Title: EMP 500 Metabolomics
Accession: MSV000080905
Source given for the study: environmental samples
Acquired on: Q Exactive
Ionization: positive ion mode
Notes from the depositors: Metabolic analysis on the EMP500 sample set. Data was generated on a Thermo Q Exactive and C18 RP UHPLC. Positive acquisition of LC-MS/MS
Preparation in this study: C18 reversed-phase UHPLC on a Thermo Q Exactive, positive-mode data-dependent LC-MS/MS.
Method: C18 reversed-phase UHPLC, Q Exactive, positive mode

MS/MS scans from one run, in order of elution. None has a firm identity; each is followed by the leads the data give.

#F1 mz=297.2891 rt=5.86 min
55.0548 3
57.0703 3
69.0703 5 C5H9+
70.0654 5 C4H8N+
71.0858 3
83.0856 4 C6H11+
84.0809 6 C5H10N+
87.0441 11
97.1012 4
175.0964 2
238.2520 2
256.2634 100 C16H34NO+
257.2664 7
Call: Ion formula probably C18H37N2O+.

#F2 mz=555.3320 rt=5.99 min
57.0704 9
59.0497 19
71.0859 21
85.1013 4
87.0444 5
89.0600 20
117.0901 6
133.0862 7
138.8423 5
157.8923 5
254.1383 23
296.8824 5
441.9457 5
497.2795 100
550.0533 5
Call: Fragments with one fitting formula: 133.0862 C6H13O3+, 89.0600 C4H9O2+, 87.0444 C4H7O2+, 71.0859 C5H11+, 59.0497 C3H7O+, 57.0704 C4H9+. Possible markers: 89.0600 (polyethylene glycol unit).

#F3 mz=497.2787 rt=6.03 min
57.0682 2
57.0706 12 C4H9+
59.0499 15 C3H7O+
71.0857 20 C5H11+
73.0290 3
85.1015 4 C6H13+
89.0597 19
100.9343 2
106.9346 2
117.0911 5
133.0866 10
138.0032 3
147.8692 3
178.1721 3
395.8626 3
441.2155 25 C24H35NaO4P+
442.2209 5
497.2793 100 C28H43NaO4P+ (precursor)
Call: C28H43NaO4P+; most likely C28H43O4P as [M+Na]+. No structure assigned. Likely class: Organic phosphoric acids and derivatives. This ion alone may not settle the call.

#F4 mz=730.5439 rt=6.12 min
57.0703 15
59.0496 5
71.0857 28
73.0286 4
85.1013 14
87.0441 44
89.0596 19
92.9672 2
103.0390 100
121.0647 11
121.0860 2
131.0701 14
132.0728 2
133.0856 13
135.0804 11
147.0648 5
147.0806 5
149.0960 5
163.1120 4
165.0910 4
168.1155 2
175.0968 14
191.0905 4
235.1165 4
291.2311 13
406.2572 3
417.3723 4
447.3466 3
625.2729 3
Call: Tentative formulas, best first: C40H76NO10+ (94% of fragment height). Fragments with one fitting formula: 135.0804 C9H11O+, 103.0390 C4H7O3+, 89.0596 C4H9O2+, 87.0441 C4H7O2+, 85.1013 C6H13+, 71.0857 C5H11+, 57.0703 C4H9+. Possible markers: 89.0596 (polyethylene glycol unit).

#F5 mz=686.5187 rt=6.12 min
57.0703 15 C4H9+
59.0496 12 C3H7O+
71.0858 35 C5H11+
73.0287 3
85.1014 20 C6H13+
87.0441 48 C4H7O2+
89.0597 27
101.0599 2
103.0389 100 C4H7O3+
117.0908 2
121.0647 16 C8H9O+
131.0701 36 C6H11O3+
133.0862 13
135.0807 14 C9H11O+
147.0650 10 C6H11O4+
147.0805 9 C10H11O+
149.0966 8 C10H13O+
163.1117 3
165.0916 15 C10H13O2+
175.0970 11 C8H15O4+
179.1067 7 C11H15O2+
191.0910 2
193.1234 2
207.1215 2
209.1169 3
234.8749 2
235.1178 2
285.1693 10 C15H25O5+
291.2312 15 C19H31O2+
317.7355 2
335.2589 2
413.1595 2
417.2113 4
447.3446 2
543.3527 4
595.1894 3
Call: Ion formula probably C38H72NO9+.

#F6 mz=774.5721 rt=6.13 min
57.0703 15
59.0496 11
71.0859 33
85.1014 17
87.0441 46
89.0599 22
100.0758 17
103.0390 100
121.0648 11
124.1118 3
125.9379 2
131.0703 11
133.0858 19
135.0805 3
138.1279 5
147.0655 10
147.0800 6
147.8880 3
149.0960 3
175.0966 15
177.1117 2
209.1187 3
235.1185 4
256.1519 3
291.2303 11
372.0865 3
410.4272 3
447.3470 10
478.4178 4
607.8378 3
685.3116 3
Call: Fragments with one fitting formula: 131.0703 C6H11O3+, 121.0648 C8H9O+, 103.0390 C4H7O3+, 100.0758 C5H10NO+, 89.0599 C4H9O2+, 87.0441 C4H7O2+, 85.1014 C6H13+, 71.0859 C5H11+, 59.0496 C3H7O+, 57.0703 C4H9+. Possible markers: 89.0599 (polyethylene glycol unit).

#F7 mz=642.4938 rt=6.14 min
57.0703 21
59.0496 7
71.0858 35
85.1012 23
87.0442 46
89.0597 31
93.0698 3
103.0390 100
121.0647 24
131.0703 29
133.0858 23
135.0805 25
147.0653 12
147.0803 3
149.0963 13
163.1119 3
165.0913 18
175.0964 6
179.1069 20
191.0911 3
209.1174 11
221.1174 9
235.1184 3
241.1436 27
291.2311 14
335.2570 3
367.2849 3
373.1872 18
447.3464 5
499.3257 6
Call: Tentative formulas, best first: C36H68NO8+ (100% of fragment height). Under C36H68NO8+: peaks explained: 499.3257 C27H47O8+, 373.1872 C18H29O8+, 291.2311 C19H31O2+, 241.1436 C13H21O4+, 221.1174 C13H17O3+, 209.1174 C12H17O3+, 179.1069 C11H15O2+, 175.0964 C8H15O4+, 165.0913 C10H13O2+, 149.0963 C10H13O+, 147.0653 C6H11O4+, 135.0805 C9H11O+, 131.0703 C6H11O3+, 121.0647 C8H9O+, 103.0390 C4H7O3+, 87.0442 C4H7O2+, 85.1012 C6H13+, 71.0858 C5H11+, 59.0496 C3H7O+, 57.0703 C4H9+.

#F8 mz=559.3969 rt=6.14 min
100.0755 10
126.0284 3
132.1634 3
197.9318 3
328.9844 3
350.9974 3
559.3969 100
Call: Ion formula C32H56NaO6+; adduct and structure open. This ion alone may not settle the call.

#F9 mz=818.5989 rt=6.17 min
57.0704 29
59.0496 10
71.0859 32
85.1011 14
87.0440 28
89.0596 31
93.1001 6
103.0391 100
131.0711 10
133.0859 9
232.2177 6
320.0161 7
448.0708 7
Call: Fragments with one fitting formula: 133.0859 C6H13O3+, 131.0711 C6H11O3+, 103.0391 C4H7O3+, 89.0596 C4H9O2+, 87.0440 C4H7O2+, 85.1011 C6H13+, 71.0859 C5H11+, 59.0496 C3H7O+, 57.0704 C4H9+. Possible markers: 89.0596 (polyethylene glycol unit).

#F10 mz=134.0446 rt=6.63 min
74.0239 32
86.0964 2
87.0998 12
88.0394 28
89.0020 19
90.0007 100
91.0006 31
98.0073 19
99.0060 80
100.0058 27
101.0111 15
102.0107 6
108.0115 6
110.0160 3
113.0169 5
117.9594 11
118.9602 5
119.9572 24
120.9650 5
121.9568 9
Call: Ion formula C4H8NO4+; adduct and structure open. Some main peaks are unassigned, so the spectrum may be mixed.

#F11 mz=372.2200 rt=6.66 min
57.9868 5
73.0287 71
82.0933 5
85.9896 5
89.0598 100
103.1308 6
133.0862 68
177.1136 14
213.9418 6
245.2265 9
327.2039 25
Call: Tentative formulas, best first: C19H34NO4S+ (64% of fragment height). The first would be C19H33NO4S as [M+H]+. Under C19H34NO4S+: fragment formulas: 245.2265 C18H29+, 73.0287 C3H5O2+.

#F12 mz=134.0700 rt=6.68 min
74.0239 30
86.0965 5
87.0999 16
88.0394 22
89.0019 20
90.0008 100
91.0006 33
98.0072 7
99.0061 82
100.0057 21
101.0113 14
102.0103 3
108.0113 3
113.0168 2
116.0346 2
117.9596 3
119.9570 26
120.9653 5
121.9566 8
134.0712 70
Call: Fragments with one fitting formula: 88.0394 C3H6NO2+, 74.0239 C2H4NO2+.

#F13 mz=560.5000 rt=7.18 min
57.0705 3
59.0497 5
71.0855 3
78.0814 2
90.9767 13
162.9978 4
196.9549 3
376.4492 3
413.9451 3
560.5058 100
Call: Fragments with one fitting formula: 71.0855 C5H11+, 59.0497 C3H7O+, 57.0705 C4H9+.

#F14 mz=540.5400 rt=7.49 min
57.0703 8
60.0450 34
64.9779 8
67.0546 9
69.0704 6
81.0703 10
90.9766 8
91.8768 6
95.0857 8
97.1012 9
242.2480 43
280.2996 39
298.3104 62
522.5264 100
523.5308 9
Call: Fragments with one fitting formula: 97.1012 C7H13+, 95.0857 C7H11+, 81.0703 C6H9+, 69.0704 C5H9+, 67.0546 C5H7+, 60.0450 C2H6NO+, 57.0703 C4H9+.

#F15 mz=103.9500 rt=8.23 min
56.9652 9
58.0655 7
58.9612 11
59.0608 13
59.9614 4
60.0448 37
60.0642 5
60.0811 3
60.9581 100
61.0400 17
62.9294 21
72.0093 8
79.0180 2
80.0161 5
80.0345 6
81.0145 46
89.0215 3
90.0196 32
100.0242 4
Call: Not annotated.
